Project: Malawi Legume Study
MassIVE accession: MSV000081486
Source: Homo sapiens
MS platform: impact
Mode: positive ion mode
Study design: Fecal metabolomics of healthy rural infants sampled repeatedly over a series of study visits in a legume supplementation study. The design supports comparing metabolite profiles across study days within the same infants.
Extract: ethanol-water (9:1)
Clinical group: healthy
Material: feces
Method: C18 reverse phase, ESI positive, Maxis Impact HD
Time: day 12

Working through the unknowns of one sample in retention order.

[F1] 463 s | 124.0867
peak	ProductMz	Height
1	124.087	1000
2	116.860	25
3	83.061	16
The ion is C6H10N3+. This scan alone may not settle the call.

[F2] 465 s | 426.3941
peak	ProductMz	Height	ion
1	408.385	1000	C26H50NO2+ (H2O lost)
2	184.132	266	C10H18NO2+
3	242.283	169	C16H36N+
4	409.387	160
5	138.128	114	C9H16N+
6	380.388	109	C25H50NO+ (CH2O2 lost)
7	166.120	100
8	191.109	77
9	178.892	73
10	367.220	73
11	410.382	61
12	175.131	57
13	408.331	57
14	151.148	55	C11H19+
15	85.099	53
16	365.009	53
17	343.228	52
18	85.027	48
The ion is C26H52NO3+. This scan alone may not settle the call.

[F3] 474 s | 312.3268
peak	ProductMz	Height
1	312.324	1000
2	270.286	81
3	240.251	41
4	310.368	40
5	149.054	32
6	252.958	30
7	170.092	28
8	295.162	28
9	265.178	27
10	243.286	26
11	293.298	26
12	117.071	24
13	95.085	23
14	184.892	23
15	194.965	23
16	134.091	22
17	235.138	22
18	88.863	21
Ion formula probably C20H42NO+. This scan alone may not settle the call.

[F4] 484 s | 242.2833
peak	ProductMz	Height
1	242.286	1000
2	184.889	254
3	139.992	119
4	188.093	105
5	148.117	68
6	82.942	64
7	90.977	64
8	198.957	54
Ion formula probably C16H36N+. This scan alone may not settle the call.

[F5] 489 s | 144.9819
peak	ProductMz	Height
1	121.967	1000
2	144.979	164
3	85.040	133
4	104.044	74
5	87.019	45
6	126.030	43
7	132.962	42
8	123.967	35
Ion formula probably C2H7ClO3P+. This scan alone may not settle the call. Much of the strong signal is not assigned to this ion.

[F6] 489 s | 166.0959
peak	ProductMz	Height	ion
1	124.086	1000	C6H10N3+ (C2H2O lost)
2	166.097	992	C8H12N3O+ precursor
3	125.071	120	C6H9N2O+ (C2H3N lost)
4	107.968	57
5	120.078	55
6	122.066	55
Likely formula C8H11N3O ([M+H]+, ion C8H12N3O+).

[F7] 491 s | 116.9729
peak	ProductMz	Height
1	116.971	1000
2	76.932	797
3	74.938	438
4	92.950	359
Likely inorganic or metal-containing ion.

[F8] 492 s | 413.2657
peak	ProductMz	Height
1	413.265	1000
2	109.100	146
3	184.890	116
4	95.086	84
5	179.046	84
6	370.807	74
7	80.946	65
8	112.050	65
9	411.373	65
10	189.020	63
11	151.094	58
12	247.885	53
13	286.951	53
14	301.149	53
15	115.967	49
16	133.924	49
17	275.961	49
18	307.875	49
Ion formula probably C24H38NaO4+. This scan alone may not settle the call.

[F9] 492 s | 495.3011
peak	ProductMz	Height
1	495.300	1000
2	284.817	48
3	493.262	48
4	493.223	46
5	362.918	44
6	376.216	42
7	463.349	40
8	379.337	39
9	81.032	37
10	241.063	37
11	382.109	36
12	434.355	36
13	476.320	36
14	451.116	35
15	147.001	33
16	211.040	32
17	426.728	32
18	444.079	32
The ion is C29H45NaO3P+. Another ion of the same compound would help confirm this.

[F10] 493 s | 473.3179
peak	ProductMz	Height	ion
1	361.193	1000	C21H30O3P+
2	473.318	681	C29H46O3P+ precursor
3	305.133	544
4	417.257	383	C25H38O3P+ (C4H8 lost)
5	249.069	341
6	418.259	201
7	362.190	144
8	306.132	94
9	471.331	93
10	173.035	74	C7H10O3P+
11	80.947	71
12	132.970	45
13	394.242	43
14	302.816	42
15	361.128	41
16	251.052	34
17	117.074	33
18	142.938	33
Likely formula C29H45O3P ([M+H]+, ion C29H46O3P+). Likely class: Benzene and substituted derivatives. This scan alone may not settle the call.
Structure candidates for C29H45O3P [M+H]+, most likely first: bis(2,4-ditert-butylphenyl) methyl phosphite, COP(Oc1ccc(C(C)(C)C)cc1C(C)(C)C)Oc1ccc(C(C)(C)C)cc1C(C)(C)C 17%; CC(C)(C)c1ccc(OP(C)(=O)Oc2ccc(C(C)(C)C)cc2C(C)(C)C)c(C(C)(C)C)c1 15%; something else 68%

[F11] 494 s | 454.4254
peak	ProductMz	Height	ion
1	436.416	1000	C28H54NO2+ (H2O lost)
2	454.426	680	C28H56NO3+ precursor
3	184.134	341	C10H18NO2+
4	437.420	307
5	270.314	215	C18H40N+
6	138.128	136	C9H16N+
7	271.319	122
8	452.385	69
9	166.122	63	C10H16NO+
10	408.419	60	C27H54NO+ (CH2O2 lost)
11	438.424	53
12	185.136	41
13	451.375	38
14	268.301	35
15	139.132	32
16	269.298	27
17	409.420	22
18	121.099	21
Tentatively 10-(octadecylamino)-10-oxodecanoic acid, CCCCCCCCCCCCCCCCCCNC(=O)CCCCCCCCC(=O)O or a related isomer (C28H55NO3, [M+H]+). Likely class: Fatty Acyls.
Structure candidates for C28H55NO3 [M+H]+, most likely first: 10-(octadecylamino)-10-oxodecanoic acid, CCCCCCCCCCCCCCCCCCNC(=O)CCCCCCCCC(=O)O 67%; something else 33%

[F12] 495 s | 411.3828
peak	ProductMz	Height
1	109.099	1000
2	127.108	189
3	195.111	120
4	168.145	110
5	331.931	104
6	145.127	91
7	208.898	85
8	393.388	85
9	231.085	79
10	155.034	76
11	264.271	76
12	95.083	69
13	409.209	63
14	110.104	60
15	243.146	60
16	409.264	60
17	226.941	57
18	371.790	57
The ion is C26H51O3+. This scan alone may not settle the call. Much of the strong signal is not assigned to this ion.

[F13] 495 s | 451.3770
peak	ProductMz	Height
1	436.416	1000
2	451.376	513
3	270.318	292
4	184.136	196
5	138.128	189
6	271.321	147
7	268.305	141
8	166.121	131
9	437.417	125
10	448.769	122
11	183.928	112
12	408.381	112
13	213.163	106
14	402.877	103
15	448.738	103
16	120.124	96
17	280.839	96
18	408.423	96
The ion is C26H52NaO4+. Another ion of the same compound would help confirm this. Much of the strong signal is not assigned to this ion.

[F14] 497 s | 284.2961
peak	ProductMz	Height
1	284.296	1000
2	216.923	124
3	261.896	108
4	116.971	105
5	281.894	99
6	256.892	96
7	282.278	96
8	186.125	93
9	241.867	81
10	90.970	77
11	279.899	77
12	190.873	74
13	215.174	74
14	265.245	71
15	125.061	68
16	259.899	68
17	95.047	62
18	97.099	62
The ion is C18H38NO+. This scan alone may not settle the call.

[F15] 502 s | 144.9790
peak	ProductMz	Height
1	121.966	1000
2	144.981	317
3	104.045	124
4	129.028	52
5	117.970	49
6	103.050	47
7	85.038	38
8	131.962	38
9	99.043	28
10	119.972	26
Likely inorganic or metal-containing ion.

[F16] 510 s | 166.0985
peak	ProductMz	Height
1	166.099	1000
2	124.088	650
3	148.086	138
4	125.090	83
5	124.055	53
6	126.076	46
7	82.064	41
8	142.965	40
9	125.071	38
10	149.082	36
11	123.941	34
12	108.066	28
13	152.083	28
Tentative formulas, best first: C8H12N3O+, score 0.52. Top candidate: [M+H]+ of C8H11N3O. Under C8H12N3O+: main product ions: 152.083 C7H10N3O+, 148.086 C8H10N3+, 125.071 C6H9N2O+, 124.088 C6H10N3+. Mass differences fit C2H2O to 124.088.

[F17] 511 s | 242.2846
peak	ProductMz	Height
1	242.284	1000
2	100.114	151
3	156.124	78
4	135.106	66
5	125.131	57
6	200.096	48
The ion is C16H36N+.

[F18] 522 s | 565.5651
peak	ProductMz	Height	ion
1	282.280	1000	C18H36NO+
2	565.563	946	C36H73N2O2+ precursor
3	310.311	603	C20H40NO+
4	281.293	227	C18H37N2+
5	352.795	190
6	300.289	176	C18H38NO2+
7	309.330	171
8	563.380	163
9	101.102	144
10	311.312	122
11	283.292	115
12	310.265	112
13	226.953	100
14	215.144	90
15	182.888	88
16	327.341	88
17	409.764	85
18	284.818	83
Tentatively N-[2-(hexadecanoylamino)ethyl]octadecanamide, CCCCCCCCCCCCCCCCCC(=O)NCCNC(=O)CCCCCCCCCCCCCCC or a related isomer (C36H72N2O2, [M+H]+). This scan alone may not settle the call.
Structure candidates for C36H72N2O2 [M+H]+, most likely first: N-[2-(hexadecanoylamino)ethyl]octadecanamide, CCCCCCCCCCCCCCCCCC(=O)NCCNC(=O)CCCCCCCCCCCCCCC 69%; something else 31%

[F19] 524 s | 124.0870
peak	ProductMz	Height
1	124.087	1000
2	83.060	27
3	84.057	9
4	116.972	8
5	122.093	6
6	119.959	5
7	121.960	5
The ion is C6H10N3+.

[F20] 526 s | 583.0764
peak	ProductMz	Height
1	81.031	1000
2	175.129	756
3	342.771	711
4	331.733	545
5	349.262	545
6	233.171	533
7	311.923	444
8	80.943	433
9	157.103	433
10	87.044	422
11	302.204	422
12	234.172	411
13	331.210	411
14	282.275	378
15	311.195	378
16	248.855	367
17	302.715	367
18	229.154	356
Likely inorganic or metal-containing ion. This scan alone may not settle the call.

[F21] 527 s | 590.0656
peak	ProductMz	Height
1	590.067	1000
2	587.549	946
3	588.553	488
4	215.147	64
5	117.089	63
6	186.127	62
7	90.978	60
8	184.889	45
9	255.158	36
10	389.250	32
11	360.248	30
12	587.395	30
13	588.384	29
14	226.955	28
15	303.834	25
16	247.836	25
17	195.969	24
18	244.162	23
Likely inorganic or metal-containing ion. This scan alone may not settle the call.

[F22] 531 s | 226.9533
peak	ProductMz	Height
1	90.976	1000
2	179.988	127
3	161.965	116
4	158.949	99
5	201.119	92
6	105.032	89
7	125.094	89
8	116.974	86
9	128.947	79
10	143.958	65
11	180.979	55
Reads as salt cluster ion (C3H3O6Na4+). This scan alone may not settle the call.

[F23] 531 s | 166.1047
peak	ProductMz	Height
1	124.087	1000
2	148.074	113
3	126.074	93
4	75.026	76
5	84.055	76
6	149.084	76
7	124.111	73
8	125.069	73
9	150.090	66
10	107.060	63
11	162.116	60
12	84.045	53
By mass alone: 84.055 C3H6N3+.

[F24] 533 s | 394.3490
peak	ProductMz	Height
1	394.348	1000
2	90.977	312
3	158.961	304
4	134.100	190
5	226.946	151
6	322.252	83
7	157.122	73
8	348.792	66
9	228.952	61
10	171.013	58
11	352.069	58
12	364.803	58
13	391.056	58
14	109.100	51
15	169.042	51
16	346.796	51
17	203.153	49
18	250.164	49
The ion is C28H44N+. This scan alone may not settle the call.

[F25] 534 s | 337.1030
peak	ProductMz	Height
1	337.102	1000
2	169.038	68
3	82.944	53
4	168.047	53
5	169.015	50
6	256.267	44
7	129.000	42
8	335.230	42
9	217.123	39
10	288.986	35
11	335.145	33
Ion formula probably C18H18NaO5+. This scan alone may not settle the call.
